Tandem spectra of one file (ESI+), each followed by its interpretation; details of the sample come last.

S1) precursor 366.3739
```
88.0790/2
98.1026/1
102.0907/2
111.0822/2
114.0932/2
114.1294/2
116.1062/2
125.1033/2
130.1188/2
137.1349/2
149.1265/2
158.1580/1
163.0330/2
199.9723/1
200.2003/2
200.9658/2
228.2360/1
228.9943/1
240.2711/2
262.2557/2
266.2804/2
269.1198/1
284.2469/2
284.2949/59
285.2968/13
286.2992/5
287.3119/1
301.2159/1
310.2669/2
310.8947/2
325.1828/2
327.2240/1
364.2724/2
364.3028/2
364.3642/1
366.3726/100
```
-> Likely N-cyclohexyloctadecanamide, CCCCCCCCCCCCCCCCCC(=O)NC1CCCCC1 or a close isomer (C24H47NO, [M+H]+). This scan alone may not settle the call. Confidence 0.73. Observed at 13.7 min.
Ranked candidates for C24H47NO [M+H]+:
- N-cyclohexyloctadecanamide, CCCCCCCCCCCCCCCCCC(=O)NC1CCCCC1 0.73
- none of these 0.27
Assigned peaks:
- m/z 366.3726 precursor
- m/z 284.2949 C18H38NO+ (C6H10 lost)

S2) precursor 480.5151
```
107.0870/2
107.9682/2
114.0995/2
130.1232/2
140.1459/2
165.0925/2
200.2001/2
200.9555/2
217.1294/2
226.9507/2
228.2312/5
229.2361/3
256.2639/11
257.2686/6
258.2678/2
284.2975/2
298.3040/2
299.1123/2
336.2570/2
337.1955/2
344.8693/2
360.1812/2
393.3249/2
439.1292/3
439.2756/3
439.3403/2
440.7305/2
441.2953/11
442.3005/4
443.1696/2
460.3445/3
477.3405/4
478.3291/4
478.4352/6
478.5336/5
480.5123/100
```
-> Tentative composition C32H66NO+. This scan alone may not settle the call. Observed at 13.5 min.

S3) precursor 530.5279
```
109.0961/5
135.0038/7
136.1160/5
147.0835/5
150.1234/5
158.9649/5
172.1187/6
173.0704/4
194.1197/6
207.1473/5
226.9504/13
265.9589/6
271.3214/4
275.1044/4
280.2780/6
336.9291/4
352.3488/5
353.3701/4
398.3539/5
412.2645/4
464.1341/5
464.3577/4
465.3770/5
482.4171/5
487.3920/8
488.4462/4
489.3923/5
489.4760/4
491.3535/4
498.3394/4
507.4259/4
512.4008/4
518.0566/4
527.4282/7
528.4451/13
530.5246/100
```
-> Tentative composition C34H69NNaO+. Another ion of the same compound would help confirm this. Observed at 13.7 min.

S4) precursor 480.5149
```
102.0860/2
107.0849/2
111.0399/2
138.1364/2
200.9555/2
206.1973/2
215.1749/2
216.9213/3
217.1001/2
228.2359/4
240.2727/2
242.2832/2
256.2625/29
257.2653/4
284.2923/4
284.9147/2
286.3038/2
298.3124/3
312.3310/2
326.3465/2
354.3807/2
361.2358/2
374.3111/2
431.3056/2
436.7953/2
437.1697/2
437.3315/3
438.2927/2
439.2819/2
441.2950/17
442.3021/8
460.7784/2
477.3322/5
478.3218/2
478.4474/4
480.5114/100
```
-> C32H66NO+; most likely C32H65NO as [M+H]+. No structure assigned. Observed at 13.5 min.

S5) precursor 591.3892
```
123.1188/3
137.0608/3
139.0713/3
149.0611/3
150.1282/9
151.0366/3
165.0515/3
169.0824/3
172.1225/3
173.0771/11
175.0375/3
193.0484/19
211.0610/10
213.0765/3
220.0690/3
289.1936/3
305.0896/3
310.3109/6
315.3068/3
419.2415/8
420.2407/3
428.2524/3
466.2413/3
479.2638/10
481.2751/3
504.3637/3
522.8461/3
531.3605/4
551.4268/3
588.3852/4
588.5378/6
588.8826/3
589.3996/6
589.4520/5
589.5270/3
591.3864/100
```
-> Mass differences fit C2H4O2 to 531.3605. Low-mass fragments fit 150.1282 C10H16N+. No confident formula. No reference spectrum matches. Observed at 13.5 min.

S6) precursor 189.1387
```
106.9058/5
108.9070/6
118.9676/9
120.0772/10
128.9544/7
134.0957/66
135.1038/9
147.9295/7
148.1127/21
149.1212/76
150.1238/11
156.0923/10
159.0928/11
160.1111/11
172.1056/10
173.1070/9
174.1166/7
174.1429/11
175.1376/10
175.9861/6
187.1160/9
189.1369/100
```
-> Composition C12H17N2+; not identified further. This scan alone may not settle the call. Confidence 0.97. Observed at 13.9 min.
Assigned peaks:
- m/z 189.1369 precursor
- m/z 173.1070 C11H13N2+ (CH4 lost)
- m/z 160.1111 C11H14N+ (CH3N lost)
- m/z 159.0928 C10H11N2+ (C2H6 lost)
- m/z 148.1127 C10H14N+ (C2H3N lost)
- m/z 134.0957 C9H12N+ (C3H5N lost)

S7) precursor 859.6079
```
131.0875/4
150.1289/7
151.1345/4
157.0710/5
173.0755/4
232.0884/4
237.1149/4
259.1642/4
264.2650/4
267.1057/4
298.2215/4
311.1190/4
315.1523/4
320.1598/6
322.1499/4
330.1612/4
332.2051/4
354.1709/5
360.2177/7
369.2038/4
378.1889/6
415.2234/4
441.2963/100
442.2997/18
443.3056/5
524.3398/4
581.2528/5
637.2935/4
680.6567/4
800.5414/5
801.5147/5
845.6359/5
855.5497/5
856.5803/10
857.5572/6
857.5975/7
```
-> Composition C52H84NaO8+; not identified further. This scan alone may not settle the call. Confidence 0.97. Observed at 13.6 min.
Assigned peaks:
- m/z 315.1523 C17H24NaO4+

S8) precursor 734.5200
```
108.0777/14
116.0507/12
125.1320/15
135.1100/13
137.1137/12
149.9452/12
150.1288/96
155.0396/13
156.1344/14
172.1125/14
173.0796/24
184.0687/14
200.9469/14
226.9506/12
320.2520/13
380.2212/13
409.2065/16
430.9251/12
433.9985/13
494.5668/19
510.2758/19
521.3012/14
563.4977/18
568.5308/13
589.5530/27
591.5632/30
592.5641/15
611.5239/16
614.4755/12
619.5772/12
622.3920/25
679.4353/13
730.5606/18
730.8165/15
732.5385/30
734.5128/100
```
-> Low-mass fragments fit 150.1288 C10H16N+, 125.1320 C9H17+. No confident formula. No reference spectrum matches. Observed at 14.0 min.

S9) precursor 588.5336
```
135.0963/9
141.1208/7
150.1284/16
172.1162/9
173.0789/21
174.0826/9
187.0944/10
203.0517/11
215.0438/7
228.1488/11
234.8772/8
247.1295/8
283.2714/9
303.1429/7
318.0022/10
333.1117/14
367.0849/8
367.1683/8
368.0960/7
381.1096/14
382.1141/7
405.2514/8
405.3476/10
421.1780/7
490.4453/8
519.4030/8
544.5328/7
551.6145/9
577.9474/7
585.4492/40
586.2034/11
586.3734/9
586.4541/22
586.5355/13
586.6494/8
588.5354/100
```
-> Tentative composition C36H71NNaO3+. Another ion of the same compound would help confirm this. Observed at 13.7 min.

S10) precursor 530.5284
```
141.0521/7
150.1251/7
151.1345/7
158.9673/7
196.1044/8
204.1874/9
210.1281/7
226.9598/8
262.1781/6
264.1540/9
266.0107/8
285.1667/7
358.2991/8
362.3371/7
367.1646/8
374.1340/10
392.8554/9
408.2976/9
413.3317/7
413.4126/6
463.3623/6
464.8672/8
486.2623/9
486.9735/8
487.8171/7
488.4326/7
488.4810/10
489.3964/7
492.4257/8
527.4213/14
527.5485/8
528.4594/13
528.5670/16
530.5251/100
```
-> Tentative composition C34H69NNaO+. Another ion of the same compound would help confirm this. Observed at 13.6 min.

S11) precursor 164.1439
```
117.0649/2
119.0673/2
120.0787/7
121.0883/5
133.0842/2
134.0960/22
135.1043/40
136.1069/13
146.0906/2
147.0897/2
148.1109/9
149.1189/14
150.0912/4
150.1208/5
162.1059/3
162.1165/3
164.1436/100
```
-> C11H18N+; most likely C11H17N as [M+H]+. No structure assigned. Confidence 0.78. Observed at 14.0 min.
Assigned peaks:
- m/z 164.1436 precursor
- m/z 148.1109 C10H14N+ (CH4 lost)
- m/z 134.0960 C9H12N+ (C2H6 lost)
- m/z 120.0787 C8H10N+ (C3H8 lost)

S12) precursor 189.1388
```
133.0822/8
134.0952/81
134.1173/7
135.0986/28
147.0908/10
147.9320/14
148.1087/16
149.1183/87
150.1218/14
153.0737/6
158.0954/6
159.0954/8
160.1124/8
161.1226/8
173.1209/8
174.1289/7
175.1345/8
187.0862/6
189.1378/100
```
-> Composition C12H17N2+; not identified further. This scan alone may not settle the call. Confidence 0.97. Observed at 14.4 min.
Assigned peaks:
- m/z 189.1378 precursor
- m/z 160.1124 C11H14N+ (CH3N lost)
- m/z 158.0954 C11H12N+ (CH5N lost)
- m/z 147.0908 C9H11N2+ (C3H6 lost)
- m/z 134.0952 C9H12N+ (C3H5N lost)

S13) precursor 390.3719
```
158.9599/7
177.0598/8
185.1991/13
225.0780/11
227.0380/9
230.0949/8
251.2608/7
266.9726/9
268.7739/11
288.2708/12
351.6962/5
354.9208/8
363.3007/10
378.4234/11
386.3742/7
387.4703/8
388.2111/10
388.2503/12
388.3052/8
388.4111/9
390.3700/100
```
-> Tentative composition C24H49NNaO+. Another ion of the same compound would help confirm this. Observed at 14.2 min.

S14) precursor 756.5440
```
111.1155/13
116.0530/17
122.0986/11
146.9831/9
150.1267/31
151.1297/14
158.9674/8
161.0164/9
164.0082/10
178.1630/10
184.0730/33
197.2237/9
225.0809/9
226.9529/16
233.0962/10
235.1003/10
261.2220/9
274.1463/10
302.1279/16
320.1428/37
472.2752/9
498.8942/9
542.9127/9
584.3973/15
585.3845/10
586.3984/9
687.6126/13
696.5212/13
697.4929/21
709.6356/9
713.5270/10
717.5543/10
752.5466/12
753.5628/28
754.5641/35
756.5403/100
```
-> Mass differences fit C2H4O2 to 696.5212. Low-mass fragments fit 111.1155 C8H15+. No confident formula. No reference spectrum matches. Observed at 14.5 min.

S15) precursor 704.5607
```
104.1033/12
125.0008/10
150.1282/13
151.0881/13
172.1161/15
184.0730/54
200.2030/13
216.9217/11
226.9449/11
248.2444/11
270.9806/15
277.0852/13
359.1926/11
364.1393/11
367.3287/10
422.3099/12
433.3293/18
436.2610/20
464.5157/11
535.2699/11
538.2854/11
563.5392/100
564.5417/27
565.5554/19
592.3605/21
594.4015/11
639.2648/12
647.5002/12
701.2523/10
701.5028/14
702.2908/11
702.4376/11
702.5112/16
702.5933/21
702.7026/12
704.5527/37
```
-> Tentative composition C39H79NO7P+. Observed at 13.7 min.

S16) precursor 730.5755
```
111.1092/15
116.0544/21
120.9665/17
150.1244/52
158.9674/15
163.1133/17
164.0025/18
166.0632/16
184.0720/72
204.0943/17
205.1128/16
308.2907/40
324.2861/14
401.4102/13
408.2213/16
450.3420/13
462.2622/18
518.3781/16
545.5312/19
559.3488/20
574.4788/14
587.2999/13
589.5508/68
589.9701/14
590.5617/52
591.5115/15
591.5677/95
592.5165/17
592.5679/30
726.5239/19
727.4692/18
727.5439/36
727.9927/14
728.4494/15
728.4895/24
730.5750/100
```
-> Tentative composition C41H81NO7P+. Confidence 0.57. Observed at 13.7 min.
Assigned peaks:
- m/z 730.5750 precursor
- m/z 592.5679 C38H74NO3+ (C3H7O4P lost)
- m/z 590.5617 C35H77NO3P+ (C6H4O4 lost)
- m/z 589.5508 C39H73O3+ (C2H8NO4P lost)
- m/z 545.5312 C37H69O2+ (C4H12NO5P lost)
- m/z 462.2622 C22H41NO7P+
- m/z 401.4102 C29H53+
- m/z 324.2861 C20H38NO2+
- m/z 308.2907 C20H38NO+
- m/z 184.0720 C5H15NO4P+
- m/z 163.1133 C11H15O+
- m/z 158.9674 CH4O7P+
- m/z 120.9665 C2H2O4P+

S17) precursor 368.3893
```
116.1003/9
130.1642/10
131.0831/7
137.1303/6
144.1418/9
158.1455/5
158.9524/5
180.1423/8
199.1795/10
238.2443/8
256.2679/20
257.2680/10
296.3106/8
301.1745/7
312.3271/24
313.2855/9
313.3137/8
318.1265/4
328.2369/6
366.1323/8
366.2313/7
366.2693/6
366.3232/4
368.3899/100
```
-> Tentative composition C24H50NO+. This scan alone may not settle the call. Observed at 14.2 min.

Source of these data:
Source given for the study: mixed oral bacterial isolates
Instrument: maXis
Preparation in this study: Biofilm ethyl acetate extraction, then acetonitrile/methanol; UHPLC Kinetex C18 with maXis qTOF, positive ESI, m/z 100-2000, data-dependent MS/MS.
Material: biofilm extract
Project: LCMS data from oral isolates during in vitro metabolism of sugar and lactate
